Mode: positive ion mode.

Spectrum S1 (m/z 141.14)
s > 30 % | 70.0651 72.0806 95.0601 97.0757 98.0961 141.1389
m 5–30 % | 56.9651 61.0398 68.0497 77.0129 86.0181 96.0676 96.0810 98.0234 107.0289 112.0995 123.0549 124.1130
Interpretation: By mass alone: 98.0961 C6H12N+, 97.0757 C5H9N2+, 96.0810 C6H10N+, 72.0806 C4H10N+, 70.0651 C4H8N+, 68.0497 C4H6N+. Retention 10.0 min.

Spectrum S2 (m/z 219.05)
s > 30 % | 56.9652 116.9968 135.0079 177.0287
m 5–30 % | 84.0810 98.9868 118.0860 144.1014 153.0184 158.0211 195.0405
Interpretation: Likely calcium adduct ion: CaC3H14N3O4Na+. Retention 10.1 min.

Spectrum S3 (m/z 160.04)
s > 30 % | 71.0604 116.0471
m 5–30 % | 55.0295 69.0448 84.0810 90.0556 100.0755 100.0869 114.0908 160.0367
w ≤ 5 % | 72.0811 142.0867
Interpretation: By mass alone: 71.0604 C3H7N2+, 69.0448 C3H5N2+, 55.0295 C2H3N2+. Retention 10.1 min.

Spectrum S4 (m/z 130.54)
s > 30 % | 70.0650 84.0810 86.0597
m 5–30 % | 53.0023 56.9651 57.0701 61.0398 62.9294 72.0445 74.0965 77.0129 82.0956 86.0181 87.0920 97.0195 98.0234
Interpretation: Unknown. Retention 10.1 min.

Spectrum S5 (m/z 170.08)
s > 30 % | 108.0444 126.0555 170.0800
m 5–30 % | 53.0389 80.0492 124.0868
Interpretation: By mass alone: 124.0868 C6H10N3+, 108.0444 C6H6NO+, 80.0492 C5H6N+, 53.0389 C4H5+. Retention 10.1 min.

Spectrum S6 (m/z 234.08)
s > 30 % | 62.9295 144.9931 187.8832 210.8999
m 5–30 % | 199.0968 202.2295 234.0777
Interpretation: Reads as inorganic or metal-containing ion. Retention 10.1 min.

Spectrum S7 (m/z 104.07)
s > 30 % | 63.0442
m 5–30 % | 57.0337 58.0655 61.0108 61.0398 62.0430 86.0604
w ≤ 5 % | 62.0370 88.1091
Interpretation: By mass alone: 86.0604 C4H8NO+, 63.0442 C2H7O2+, 58.0655 C3H8N+, 57.0337 C3H5O+. Retention 10.1 min.

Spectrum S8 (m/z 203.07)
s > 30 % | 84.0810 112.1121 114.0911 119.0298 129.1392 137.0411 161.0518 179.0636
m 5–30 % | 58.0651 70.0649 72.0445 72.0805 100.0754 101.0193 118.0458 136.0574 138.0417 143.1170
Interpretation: By mass alone: 114.0911 C6H12NO+, 100.0754 C5H10NO+, 84.0810 C5H10N+, 72.0805 C4H10N+, 72.0445 C3H6NO+, 70.0649 C4H8N+, 58.0651 C3H8N+. Retention 10.1 min.

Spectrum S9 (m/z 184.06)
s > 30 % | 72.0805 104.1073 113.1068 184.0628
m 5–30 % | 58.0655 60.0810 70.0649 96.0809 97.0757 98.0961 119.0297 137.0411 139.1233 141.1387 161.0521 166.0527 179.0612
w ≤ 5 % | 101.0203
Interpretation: By mass alone: 96.0809 C6H10N+, 70.0649 C4H8N+, 60.0810 C3H10N+, 58.0655 C3H8N+. Retention 10.1 min.

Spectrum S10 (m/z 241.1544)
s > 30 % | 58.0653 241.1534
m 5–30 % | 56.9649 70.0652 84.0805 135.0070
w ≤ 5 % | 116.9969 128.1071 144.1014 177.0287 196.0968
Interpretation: By mass alone: 128.1071 C7H14NO+, 84.0805 C5H10N+, 70.0652 C4H8N+, 58.0653 C3H8N+. Retention 10.2 min.

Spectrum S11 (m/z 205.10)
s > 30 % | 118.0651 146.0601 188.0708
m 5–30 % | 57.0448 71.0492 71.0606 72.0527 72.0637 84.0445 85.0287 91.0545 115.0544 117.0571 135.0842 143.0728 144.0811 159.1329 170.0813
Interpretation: By mass alone: 115.0544 C9H7+, 91.0545 C7H7+, 85.0287 C4H5O2+, 84.0445 C4H6NO+, 71.0606 C3H7N2+, 71.0492 C4H7O+, 57.0448 C2H5N2+. Retention 10.2 min.

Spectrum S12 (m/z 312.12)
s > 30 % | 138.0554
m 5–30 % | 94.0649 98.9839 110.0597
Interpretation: By mass alone: 138.0554 C7H8NO2+, 110.0597 C6H8NO+, 94.0649 C6H8N+. Retention 10.2 min.

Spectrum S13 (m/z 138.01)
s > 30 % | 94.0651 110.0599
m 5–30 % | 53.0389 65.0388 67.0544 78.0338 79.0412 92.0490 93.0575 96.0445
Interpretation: By mass alone: 78.0338 C5H4N+. Retention 10.2 min.

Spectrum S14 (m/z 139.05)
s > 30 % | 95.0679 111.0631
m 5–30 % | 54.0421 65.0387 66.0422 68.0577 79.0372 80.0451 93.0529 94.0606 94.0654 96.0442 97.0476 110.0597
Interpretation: By mass alone: 96.0442 C5H6NO+, 65.0387 C5H5+. Retention 10.2 min.

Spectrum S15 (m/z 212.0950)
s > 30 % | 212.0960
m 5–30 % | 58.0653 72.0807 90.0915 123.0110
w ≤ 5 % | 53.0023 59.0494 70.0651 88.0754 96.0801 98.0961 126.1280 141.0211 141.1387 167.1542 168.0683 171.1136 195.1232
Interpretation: By mass alone: 98.0961 C6H12N+, 90.0915 C4H12NO+, 88.0754 C4H10NO+, 72.0807 C4H10N+, 70.0651 C4H8N+, 59.0494 C3H7O+, 58.0653 C3H8N+. Retention 10.2 min.

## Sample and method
Organism: Homo sapiens
Instrument: Q Exactive
Method: pHILIC, Q Exactive, positive mode MS/MS
Extract: chloroform/methanol/water (1:3:1)
Material: urine
Smoking: ExSmoker
Clinical group: resistant hypertension patients
Project: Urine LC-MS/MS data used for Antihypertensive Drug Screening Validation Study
